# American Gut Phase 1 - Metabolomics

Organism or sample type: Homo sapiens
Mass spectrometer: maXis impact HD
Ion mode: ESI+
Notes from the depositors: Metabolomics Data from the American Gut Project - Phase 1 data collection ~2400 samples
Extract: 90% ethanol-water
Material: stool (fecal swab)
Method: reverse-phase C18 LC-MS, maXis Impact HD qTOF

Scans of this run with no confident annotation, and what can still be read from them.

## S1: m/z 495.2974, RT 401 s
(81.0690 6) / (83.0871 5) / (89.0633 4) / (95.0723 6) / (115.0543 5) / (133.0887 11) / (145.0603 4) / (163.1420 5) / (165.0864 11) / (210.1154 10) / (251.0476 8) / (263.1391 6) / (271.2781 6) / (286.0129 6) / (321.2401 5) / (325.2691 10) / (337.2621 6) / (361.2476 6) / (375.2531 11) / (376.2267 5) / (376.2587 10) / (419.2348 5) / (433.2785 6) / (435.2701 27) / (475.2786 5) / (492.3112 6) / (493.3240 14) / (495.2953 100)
Tentative composition C27H43O8+. This scan alone may not settle the call.

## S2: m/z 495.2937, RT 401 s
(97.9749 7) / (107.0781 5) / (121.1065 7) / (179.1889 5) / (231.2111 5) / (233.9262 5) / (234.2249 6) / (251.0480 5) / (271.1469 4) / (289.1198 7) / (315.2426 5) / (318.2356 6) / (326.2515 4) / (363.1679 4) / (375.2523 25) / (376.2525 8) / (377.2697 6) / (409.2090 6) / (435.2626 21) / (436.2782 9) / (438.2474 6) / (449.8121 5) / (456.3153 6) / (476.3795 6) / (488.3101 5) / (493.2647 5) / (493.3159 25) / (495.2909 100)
The ion is C25H44NaO8+. This scan alone may not settle the call.

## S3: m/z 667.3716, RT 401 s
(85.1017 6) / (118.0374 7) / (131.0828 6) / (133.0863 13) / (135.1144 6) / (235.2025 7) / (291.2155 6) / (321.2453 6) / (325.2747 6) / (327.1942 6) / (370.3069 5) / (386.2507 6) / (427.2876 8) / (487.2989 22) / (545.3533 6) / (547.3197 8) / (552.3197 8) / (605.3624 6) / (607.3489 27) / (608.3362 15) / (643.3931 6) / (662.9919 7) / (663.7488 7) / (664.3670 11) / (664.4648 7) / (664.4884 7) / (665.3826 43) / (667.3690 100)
Mass differences fit C2H4O2 to 607.3489. By mass alone: 133.0863 C6H13O3+, 85.1017 C6H13+. Possible markers: 133.0863 (polyethylene glycol unit).

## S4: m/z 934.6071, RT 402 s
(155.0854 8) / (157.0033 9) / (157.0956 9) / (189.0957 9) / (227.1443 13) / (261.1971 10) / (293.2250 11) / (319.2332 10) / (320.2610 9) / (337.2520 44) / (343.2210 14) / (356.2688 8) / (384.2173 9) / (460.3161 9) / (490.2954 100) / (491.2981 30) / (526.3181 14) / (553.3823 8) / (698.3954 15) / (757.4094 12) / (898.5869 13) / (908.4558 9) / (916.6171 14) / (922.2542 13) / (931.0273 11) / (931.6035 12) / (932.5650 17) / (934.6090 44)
Mass differences fit 2 H2O to 898.5869. By mass alone: 155.0854 C12H11+.

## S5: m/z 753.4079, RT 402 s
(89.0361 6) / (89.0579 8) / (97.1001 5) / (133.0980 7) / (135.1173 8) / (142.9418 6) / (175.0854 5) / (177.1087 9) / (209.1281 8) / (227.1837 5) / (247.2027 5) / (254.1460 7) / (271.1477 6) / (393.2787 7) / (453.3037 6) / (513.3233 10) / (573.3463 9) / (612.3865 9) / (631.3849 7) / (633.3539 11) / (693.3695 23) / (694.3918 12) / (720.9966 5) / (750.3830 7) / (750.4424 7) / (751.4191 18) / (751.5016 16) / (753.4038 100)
Mass differences fit C2H8NO4P to 612.3865, C6H12O6 to 573.3463. By mass alone: 135.1173 C10H15+, 97.1001 C7H13+.

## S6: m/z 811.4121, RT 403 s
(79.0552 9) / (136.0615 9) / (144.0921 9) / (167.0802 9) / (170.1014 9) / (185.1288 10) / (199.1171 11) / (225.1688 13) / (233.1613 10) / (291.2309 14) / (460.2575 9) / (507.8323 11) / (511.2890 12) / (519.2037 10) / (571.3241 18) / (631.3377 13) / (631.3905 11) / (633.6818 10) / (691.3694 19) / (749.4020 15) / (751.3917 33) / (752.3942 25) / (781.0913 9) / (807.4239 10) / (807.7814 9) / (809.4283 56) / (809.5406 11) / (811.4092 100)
Tentative composition C41H63O16+. This scan alone may not settle the call.

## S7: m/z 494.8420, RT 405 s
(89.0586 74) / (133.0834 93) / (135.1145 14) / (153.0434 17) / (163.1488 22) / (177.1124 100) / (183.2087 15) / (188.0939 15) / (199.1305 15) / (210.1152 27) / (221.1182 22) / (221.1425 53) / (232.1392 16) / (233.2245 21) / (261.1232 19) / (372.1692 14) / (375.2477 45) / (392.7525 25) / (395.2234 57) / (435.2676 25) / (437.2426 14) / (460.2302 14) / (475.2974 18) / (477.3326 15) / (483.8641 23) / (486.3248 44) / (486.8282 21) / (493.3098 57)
By mass alone: 163.1488 C12H19+, 89.0586 C4H9O2+. Possible markers: 89.0586 (polyethylene glycol unit).

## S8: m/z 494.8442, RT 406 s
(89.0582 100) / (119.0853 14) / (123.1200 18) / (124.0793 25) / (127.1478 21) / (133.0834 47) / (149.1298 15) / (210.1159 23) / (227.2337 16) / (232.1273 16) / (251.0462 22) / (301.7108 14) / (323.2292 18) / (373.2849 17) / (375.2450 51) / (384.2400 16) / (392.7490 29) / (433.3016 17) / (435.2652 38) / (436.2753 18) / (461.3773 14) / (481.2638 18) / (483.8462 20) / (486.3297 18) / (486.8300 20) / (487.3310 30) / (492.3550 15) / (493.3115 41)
By mass alone: 127.1478 C9H19+, 119.0853 C9H11+.
